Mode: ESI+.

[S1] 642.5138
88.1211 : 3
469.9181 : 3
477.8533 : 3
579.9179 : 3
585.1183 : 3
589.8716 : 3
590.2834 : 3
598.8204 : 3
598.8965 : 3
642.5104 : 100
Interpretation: Reads as inorganic or metal-containing ion. Estimated probability 0.65. RT = 764 s

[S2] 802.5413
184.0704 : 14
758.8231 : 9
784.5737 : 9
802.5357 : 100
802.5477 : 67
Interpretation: Tentative composition C46H77NO8P+. RT = 386 s

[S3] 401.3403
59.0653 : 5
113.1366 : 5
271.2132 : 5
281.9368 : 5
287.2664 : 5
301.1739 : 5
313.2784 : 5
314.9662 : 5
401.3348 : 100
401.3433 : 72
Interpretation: Tentative composition C27H45O2+. This scan alone may not settle the call. RT = 284 s

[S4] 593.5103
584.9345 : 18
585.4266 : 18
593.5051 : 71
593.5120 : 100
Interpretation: Reads as inorganic or metal-containing ion. This scan alone may not settle the call. Estimated probability 0.78. RT = 331 s

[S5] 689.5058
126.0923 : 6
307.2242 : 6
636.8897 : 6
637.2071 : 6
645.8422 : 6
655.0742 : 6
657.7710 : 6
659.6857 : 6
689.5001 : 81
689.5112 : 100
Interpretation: Tentative composition C43H70NaO5+. This ion alone may not settle the call. RT = 695 s

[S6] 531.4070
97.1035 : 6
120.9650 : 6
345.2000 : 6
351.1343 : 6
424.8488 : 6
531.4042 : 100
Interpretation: Tentative composition C30H59O5S+. This scan alone may not settle the call. RT = 436 s

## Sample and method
Organism or sample type: Homo sapiens
Preparation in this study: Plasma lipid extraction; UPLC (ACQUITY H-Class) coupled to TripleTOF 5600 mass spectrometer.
This injection: material: plasma
Title: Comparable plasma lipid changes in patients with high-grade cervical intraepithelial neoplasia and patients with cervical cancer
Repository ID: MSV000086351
